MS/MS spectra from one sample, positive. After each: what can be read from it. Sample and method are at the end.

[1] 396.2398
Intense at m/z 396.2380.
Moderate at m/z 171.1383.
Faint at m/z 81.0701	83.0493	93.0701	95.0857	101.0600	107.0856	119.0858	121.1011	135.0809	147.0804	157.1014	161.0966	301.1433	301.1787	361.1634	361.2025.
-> By mass alone: 157.1014 C12H13+, 121.1011 C9H13+, 119.0858 C9H11+, 107.0856 C8H11+, 95.0857 C7H11+, 93.0701 C7H9+, 81.0701 C6H9+. RT = 8.2 min

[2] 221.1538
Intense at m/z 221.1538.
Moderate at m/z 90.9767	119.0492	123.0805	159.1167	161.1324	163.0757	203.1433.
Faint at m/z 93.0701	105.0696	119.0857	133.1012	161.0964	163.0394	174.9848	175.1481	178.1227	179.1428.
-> By mass alone: 161.1324 C12H17+, 159.1167 C12H15+, 133.1012 C10H13+, 119.0857 C9H11+, 105.0696 C8H9+, 93.0701 C7H9+. RT = 8.2 min

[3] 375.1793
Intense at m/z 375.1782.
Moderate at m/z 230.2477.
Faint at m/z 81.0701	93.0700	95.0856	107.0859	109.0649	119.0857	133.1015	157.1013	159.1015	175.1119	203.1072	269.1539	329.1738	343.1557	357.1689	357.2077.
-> By mass alone: 157.1013 C12H13+, 133.1015 C10H13+, 119.0857 C9H11+, 107.0859 C8H11+, 95.0856 C7H11+, 93.0700 C7H9+, 81.0701 C6H9+. RT = 8.2 min

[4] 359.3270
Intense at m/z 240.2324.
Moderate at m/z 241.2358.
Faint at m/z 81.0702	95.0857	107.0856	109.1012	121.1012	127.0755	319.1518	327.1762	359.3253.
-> By mass alone: 109.1012 C8H13+. RT = 8.2 min

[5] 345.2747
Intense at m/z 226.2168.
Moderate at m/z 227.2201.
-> No annotation. RT = 8.3 min

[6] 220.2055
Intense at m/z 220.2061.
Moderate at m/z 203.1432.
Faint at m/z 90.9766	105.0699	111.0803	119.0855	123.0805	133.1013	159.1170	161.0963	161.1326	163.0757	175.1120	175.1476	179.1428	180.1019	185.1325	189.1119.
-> By mass alone: 161.1326 C12H17+, 133.1013 C10H13+, 119.0855 C9H11+, 105.0699 C8H9+. RT = 8.2 min

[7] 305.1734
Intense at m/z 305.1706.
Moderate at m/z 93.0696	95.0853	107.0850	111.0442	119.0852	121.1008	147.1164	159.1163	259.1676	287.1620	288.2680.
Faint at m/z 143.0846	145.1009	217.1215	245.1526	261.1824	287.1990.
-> By mass alone: 145.1009 C11H13+, 121.1008 C9H13+, 119.0852 C9H11+, 95.0853 C7H11+, 93.0696 C7H9+. RT = 8.3 min

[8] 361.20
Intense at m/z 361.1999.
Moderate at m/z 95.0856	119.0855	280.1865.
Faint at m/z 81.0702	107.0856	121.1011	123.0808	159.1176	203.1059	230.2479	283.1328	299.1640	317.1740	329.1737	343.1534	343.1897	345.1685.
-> By mass alone: 159.1176 C12H15+, 121.1011 C9H13+, 119.0855 C9H11+, 107.0856 C8H11+, 95.0856 C7H11+, 81.0702 C6H9+. RT = 8.3 min

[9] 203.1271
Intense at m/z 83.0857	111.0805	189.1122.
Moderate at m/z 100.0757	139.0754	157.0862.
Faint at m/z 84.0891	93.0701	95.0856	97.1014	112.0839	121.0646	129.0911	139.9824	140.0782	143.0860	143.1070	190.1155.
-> By mass alone: 97.1014 C7H13+, 83.0857 C6H11+. RT = 8.2 min

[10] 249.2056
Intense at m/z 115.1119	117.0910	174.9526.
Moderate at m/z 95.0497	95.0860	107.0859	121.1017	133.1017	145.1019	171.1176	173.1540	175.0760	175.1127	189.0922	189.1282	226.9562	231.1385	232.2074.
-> No confident match or formula. RT = 8.2 min

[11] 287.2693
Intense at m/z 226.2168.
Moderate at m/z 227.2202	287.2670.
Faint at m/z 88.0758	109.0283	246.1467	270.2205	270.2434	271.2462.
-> Unassigned. RT = 8.2 min

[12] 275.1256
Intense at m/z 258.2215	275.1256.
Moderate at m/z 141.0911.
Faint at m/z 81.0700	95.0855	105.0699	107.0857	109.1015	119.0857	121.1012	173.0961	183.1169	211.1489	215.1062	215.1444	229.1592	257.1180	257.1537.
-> By mass alone: 121.1012 C9H13+, 119.0857 C9H11+, 109.1015 C8H13+, 107.0857 C8H11+, 105.0699 C8H9+, 95.0855 C7H11+, 81.0700 C6H9+. RT = 8.3 min

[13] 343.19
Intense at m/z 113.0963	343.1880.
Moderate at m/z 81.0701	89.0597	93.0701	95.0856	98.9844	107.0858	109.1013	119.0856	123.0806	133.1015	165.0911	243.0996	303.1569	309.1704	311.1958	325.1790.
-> By mass alone: 133.1015 C10H13+, 119.0856 C9H11+, 109.1013 C8H13+, 107.0858 C8H11+, 95.0856 C7H11+, 93.0701 C7H9+, 89.0597 C4H9O2+, 81.0701 C6H9+. RT = 8.2 min

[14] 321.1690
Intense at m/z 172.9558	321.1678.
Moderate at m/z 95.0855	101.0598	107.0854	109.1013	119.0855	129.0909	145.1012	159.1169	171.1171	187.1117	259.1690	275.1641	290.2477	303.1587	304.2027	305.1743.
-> By mass alone: 171.1171 C13H15+, 159.1169 C12H15+, 145.1012 C11H13+, 119.0855 C9H11+, 109.1013 C8H13+, 107.0854 C8H11+, 95.0855 C7H11+. RT = 8.2 min

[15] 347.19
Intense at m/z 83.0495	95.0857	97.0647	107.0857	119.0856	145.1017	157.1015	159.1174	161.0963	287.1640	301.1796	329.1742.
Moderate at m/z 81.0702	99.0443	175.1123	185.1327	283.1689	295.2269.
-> By mass alone: 159.1174 C12H15+, 157.1015 C12H13+, 145.1017 C11H13+, 119.0856 C9H11+, 107.0857 C8H11+, 95.0857 C7H11+, 81.0702 C6H9+. RT = 8.2 min

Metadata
Source given for the study: environmental samples
Mass spectrometer: Q Exactive
Preparation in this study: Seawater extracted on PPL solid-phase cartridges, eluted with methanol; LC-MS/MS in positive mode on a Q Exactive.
Method: positive mode
Extract: PPL solid-phase extraction
Material: seawater dissolved organic matter
Data set: Marine DOM Hawaii K-Bay Survey
Tags: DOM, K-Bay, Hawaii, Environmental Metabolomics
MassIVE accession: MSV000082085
